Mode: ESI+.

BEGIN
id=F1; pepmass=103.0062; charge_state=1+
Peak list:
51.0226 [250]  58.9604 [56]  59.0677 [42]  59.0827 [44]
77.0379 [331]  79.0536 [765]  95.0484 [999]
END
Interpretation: Likely inorganic or metal-containing ion. This scan alone may not settle the call. (p = 0.78). It comes off at 15.2 min.

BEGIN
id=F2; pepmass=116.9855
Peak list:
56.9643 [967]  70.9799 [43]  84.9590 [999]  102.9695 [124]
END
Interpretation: Likely inorganic or metal-containing ion. (p = 0.80). It comes off at 15.2 min.

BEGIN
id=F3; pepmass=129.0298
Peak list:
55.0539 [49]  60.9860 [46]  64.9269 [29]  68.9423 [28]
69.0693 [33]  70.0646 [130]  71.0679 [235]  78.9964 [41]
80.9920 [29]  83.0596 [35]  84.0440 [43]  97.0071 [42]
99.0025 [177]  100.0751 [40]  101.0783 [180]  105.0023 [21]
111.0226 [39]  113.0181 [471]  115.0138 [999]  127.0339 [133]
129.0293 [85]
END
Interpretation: Probably not a sample metabolite as such: magnesium adduct ion, MgC6H5N2+. (p = 0.91). It comes off at 15.2 min.

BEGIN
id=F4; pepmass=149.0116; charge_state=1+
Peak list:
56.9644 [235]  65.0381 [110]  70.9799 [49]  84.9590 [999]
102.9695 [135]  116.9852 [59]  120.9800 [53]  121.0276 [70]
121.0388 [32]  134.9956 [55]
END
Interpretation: Probably not a sample metabolite as such: calcium adduct ion, CaC3H9O4+. This scan alone may not settle the call. (p = 0.94). It comes off at 15.2 min.

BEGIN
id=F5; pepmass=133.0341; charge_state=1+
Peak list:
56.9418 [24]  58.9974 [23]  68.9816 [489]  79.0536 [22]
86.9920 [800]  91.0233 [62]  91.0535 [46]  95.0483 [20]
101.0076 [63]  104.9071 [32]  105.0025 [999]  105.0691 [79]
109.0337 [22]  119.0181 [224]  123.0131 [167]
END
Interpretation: Probably not a sample metabolite as such: magnesium adduct ion, MgC3H9O4+. (p = 0.97). It comes off at 15.1 min.

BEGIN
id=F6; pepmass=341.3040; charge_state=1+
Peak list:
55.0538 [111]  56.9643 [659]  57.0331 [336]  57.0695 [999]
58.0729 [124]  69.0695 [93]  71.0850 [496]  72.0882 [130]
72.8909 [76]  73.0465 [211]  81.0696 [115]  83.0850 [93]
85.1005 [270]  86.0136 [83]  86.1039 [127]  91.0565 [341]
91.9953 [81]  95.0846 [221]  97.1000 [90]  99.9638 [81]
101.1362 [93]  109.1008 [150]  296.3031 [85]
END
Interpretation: Likely the lipid MG 18:0 (C21H42O4, [M+H-H2O]+). (p = 0.79). It comes off at 15.1 min.

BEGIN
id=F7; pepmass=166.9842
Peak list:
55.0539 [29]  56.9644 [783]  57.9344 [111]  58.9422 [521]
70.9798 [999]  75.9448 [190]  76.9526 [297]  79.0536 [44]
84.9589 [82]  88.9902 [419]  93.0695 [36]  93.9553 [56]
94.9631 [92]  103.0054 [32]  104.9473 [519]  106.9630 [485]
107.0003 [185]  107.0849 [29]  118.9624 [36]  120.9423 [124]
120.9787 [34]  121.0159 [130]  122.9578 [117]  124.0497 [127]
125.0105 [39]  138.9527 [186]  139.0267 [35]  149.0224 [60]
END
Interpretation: Likely inorganic or metal-containing ion. (p = 0.80). It comes off at 15.2 min.

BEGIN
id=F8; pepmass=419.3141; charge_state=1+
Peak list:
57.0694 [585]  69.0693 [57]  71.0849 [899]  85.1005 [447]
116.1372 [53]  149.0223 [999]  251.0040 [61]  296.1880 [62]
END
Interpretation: Small ions: 85.1005 C6H13+, 71.0849 C5H11+, 69.0693 C5H9+, 57.0694 C4H9+. Tentative formulas, best first: C26H43O4+, score 0.89. The first would be C26H42O4 as [M+H]+. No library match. It comes off at 15.3 min.

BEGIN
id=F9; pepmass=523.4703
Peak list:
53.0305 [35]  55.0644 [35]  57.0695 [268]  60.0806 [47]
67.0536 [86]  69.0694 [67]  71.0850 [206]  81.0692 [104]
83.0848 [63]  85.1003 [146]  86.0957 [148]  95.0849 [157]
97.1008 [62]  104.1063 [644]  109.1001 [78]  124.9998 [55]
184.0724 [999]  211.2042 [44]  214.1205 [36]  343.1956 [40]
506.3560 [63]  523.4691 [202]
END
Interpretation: Small ions: 104.1063 C5H14NO+, 95.0849 C7H11+, 86.0957 C5H12N+, 71.0850 C5H11+, 57.0695 C4H9+. Commonly read as 104.1063 (choline), though other structures fit. No confident formula. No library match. It comes off at 15.2 min.

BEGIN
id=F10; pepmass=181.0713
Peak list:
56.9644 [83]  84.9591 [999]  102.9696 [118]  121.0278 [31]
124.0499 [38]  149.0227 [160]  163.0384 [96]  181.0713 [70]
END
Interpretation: Ion formula probably C7H9N4O2+. This scan alone may not settle the call. Some main peaks are unassigned, so the spectrum may be mixed. It comes off at 15.2 min.

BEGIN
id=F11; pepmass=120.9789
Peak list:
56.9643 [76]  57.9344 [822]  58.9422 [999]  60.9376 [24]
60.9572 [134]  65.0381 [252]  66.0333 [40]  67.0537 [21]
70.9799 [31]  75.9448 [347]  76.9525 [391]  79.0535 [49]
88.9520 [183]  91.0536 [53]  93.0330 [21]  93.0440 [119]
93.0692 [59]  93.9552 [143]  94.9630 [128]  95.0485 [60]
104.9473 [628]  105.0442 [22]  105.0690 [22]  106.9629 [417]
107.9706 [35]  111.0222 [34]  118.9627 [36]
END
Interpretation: Likely inorganic or metal-containing ion. (p = 0.80). It comes off at 15.2 min.

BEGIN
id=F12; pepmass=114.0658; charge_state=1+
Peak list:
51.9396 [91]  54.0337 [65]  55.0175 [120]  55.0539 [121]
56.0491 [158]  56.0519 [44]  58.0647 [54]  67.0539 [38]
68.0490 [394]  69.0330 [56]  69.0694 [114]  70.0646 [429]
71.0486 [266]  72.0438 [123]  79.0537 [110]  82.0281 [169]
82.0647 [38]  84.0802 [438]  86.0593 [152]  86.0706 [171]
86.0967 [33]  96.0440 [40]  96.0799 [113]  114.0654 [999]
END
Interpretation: Losses from the precursor: CO to 86.0706. Ion C4H8N3O+, likely [M+H]+ of C4H7N3O; structure open. It comes off at 15.3 min.

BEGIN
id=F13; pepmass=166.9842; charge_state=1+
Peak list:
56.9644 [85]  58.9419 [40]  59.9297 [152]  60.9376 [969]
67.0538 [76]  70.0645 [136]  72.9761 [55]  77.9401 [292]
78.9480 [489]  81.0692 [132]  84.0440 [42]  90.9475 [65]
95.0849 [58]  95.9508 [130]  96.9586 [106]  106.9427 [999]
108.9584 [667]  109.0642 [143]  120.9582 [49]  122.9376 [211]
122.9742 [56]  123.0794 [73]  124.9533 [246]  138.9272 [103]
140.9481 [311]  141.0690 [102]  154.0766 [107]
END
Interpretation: Likely inorganic or metal-containing ion. (p = 0.80). It comes off at 15.2 min.

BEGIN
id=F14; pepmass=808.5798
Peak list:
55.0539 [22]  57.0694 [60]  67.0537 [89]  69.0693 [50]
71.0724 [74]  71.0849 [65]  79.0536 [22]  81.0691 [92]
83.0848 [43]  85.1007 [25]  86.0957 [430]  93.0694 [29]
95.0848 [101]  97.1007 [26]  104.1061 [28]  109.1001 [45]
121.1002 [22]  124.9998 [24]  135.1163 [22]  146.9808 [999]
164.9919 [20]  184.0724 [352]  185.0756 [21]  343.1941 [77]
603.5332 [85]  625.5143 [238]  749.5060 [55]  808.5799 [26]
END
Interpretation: Ion C44H84NNaO8P+, likely [M+Na]+ of C44H84NO8P; structure open. (p = 0.74). It comes off at 15.2 min.

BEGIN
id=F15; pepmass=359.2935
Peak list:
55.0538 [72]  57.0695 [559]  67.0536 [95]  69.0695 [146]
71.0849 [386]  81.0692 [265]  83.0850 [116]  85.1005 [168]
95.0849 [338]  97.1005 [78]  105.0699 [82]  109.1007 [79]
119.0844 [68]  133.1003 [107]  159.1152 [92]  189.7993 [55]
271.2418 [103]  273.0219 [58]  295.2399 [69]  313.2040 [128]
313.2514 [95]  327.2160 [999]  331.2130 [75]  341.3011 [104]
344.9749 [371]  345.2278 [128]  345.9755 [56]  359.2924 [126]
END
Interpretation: Composition C24H39O2+; not identified further. This scan alone may not settle the call. (p = 0.95). It comes off at 15.2 min.

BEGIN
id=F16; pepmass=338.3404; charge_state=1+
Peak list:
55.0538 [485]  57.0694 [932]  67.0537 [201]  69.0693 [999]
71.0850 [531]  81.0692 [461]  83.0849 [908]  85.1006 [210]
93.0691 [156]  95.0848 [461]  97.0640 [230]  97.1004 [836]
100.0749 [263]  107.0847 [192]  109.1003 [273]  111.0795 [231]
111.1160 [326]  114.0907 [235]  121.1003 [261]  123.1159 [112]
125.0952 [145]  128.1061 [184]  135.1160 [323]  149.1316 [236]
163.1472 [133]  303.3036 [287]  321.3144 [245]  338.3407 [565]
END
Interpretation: Ion C22H44NO+, likely [M+H]+ of C22H43NO; structure open. (p = 0.94). It comes off at 15.2 min.

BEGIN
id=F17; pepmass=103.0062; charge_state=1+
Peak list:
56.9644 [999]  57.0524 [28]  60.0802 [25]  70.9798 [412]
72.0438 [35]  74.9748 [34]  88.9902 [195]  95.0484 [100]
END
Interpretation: Probably not a sample metabolite as such: calcium adduct ion, CaC2H7O2+. (p = 0.87). It comes off at 15.2 min.

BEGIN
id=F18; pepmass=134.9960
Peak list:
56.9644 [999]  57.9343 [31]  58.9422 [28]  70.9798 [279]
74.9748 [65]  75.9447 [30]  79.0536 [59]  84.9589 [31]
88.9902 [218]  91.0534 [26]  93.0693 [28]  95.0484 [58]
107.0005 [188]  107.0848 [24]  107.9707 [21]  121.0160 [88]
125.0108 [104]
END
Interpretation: Probably not a sample metabolite as such: calcium adduct ion, CaC2H7O4+. (p = 0.93). It comes off at 15.1 min.

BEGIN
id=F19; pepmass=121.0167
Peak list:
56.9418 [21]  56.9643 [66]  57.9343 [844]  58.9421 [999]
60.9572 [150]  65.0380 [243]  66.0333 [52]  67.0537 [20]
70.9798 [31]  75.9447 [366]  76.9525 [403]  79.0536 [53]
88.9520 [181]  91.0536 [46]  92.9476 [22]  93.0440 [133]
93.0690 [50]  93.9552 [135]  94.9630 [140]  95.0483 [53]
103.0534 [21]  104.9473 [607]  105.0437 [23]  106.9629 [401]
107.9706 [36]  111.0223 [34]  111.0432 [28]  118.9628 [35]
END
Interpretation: Likely inorganic or metal-containing ion. (p = 0.80). It comes off at 15.2 min.

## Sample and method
Species: Homo sapiens
MS platform: Orbitrap Fusion Lumos
Extract: cold ethanol protein precipitation
Material: plasma (NIST RM 8231 suite)
Method: C18 HSS T3, positive mode
Group: suite 1 material B
Project: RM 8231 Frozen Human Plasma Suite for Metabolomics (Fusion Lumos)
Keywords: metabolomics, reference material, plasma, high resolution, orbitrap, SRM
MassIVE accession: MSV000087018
